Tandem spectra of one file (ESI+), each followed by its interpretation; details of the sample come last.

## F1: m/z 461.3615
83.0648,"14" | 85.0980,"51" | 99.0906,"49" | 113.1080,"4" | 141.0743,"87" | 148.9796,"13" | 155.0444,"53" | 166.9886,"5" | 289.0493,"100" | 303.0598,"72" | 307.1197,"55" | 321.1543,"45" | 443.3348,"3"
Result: The ion is C29H49O4+. This scan alone may not settle the call. Much of the strong signal is not assigned to this ion. Retention 15.9 min.

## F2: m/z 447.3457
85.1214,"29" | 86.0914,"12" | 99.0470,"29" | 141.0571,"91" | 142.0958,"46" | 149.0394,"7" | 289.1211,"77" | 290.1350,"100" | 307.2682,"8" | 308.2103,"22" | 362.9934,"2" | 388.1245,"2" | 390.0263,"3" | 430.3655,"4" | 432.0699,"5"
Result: Tentative composition C28H47O4+. This scan alone may not settle the call. Much of the strong signal is not assigned to this ion. Retention 15.5 min.

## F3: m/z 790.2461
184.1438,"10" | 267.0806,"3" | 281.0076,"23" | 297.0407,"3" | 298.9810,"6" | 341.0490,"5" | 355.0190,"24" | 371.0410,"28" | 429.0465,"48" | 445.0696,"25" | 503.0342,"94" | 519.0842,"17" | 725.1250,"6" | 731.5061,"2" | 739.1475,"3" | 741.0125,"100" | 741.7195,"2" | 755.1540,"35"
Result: Likely siloxane background ion. This scan alone may not settle the call. Retention 16.9 min.

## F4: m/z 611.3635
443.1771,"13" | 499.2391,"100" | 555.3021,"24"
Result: Tentative composition C40H52O3P+. Likely class: Benzene and substituted derivatives. Retention 16.4 min.
Candidates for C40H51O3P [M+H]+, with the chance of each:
- CC(C)(C)c1ccc(OP(Oc2ccc(-c3ccccc3)cc2)Oc2ccc(C(C)(C)C)cc2C(C)(C)C)c(C(C)(C)C)c1 (in silico): 10%
- not listed: 90%
Assigned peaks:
- 555.3021: C36H44O3P+ (C4H8 lost)
- 499.2391: C32H36O3P+ (C8H16 lost)
- 443.1771: C28H28O3P+ (C12H24 lost)

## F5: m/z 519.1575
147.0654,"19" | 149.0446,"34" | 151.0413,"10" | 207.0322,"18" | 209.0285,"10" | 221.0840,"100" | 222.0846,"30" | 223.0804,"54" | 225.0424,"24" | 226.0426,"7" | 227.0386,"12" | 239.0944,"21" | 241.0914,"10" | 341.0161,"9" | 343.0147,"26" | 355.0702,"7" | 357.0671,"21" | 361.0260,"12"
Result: Likely siloxane background ion. Retention 15.4 min.

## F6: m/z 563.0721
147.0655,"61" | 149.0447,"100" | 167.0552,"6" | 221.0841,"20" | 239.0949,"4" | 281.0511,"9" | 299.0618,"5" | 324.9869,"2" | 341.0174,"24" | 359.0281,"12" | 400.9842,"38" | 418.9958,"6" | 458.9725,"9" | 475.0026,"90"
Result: Likely siloxane background ion. Retention 17.2 min.

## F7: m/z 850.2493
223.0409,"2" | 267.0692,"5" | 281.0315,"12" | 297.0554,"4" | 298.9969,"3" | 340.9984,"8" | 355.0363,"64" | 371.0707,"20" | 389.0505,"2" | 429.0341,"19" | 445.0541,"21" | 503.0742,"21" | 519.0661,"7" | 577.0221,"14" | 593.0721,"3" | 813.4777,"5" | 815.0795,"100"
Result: Likely siloxane background ion. This scan alone may not settle the call. Retention 15.5 min.

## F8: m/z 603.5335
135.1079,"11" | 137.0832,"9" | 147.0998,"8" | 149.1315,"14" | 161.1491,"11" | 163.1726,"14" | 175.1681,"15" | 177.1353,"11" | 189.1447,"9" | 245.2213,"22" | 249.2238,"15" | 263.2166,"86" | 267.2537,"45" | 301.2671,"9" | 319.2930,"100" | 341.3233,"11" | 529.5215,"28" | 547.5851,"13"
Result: Tentative composition C39H71O4+. Retention 17.0 min.

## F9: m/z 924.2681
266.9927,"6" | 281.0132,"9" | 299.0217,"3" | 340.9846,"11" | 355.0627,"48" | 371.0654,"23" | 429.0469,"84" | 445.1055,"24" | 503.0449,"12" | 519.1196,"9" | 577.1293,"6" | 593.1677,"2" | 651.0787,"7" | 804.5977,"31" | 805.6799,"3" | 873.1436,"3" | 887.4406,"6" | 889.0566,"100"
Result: Likely siloxane background ion. This scan alone may not settle the call. Retention 17.5 min.

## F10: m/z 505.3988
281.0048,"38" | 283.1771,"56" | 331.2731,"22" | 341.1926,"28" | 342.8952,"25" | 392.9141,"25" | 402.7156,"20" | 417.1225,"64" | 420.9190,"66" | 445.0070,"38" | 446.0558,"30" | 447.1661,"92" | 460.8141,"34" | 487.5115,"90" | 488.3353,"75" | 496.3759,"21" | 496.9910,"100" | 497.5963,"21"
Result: Likely siloxane background ion. This scan alone may not settle the call. Retention 15.5 min.

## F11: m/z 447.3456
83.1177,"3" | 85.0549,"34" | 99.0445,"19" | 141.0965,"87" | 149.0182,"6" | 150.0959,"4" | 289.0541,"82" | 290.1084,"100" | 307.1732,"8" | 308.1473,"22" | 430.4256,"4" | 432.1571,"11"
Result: Tentative composition C28H47O4+. This scan alone may not settle the call. Much of the strong signal is not assigned to this ion. Retention 15.7 min.

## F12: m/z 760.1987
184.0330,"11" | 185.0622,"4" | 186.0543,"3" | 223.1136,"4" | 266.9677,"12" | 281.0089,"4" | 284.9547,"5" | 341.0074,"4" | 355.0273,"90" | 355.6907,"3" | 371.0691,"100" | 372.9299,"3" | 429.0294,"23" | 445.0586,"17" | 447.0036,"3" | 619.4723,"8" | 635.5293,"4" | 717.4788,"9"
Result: Likely siloxane background ion. This scan alone may not settle the call. Retention 17.8 min.

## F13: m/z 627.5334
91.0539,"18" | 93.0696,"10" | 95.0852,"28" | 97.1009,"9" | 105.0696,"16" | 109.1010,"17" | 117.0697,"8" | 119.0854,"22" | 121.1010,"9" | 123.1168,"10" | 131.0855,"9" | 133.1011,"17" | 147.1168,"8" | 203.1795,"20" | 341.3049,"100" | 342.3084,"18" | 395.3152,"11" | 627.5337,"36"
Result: Tentative composition C41H71O4+. Retention 16.6 min.
Assigned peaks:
- 627.5337: C41H71O4+ precursor
- 395.3152: C24H43O4+
- 341.3049: C21H41O3+
- 203.1795: C15H23+
- 147.1168: C11H15+
- 133.1011: C10H13+
- 131.0855: C10H11+
- 123.1168: C9H15+
- 121.1010: C9H13+
- 119.0854: C9H11+
- 117.0697: C9H9+
- 109.1010: C8H13+
- 105.0696: C8H9+
- 97.1009: C7H13+
- 95.0852: C7H11+
- 93.0696: C7H9+
- 91.0539: C7H7+

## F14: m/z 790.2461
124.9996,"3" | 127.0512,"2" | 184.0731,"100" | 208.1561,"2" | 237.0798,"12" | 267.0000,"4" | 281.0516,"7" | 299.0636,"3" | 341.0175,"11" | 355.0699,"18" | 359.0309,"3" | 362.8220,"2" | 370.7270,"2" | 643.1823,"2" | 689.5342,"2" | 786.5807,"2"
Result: Likely siloxane background ion. Retention 16.9 min.

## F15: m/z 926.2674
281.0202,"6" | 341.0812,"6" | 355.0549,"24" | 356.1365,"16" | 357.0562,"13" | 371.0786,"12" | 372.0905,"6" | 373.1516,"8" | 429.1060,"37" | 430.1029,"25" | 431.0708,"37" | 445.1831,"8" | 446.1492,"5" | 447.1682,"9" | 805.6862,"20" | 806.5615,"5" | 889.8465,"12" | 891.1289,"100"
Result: Likely siloxane background ion. This scan alone may not settle the call. Retention 17.5 min.

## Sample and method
Sample origin: Homo sapiens
Study design: Plasma lipidomics of two patient cohorts sampled before and one hour after an intervention: exercise treadmill testing or a planned myocardial infarction. Each patient serves as their own control.
Extract: modified Folch chloroform/methanol
Material: plasma
Method: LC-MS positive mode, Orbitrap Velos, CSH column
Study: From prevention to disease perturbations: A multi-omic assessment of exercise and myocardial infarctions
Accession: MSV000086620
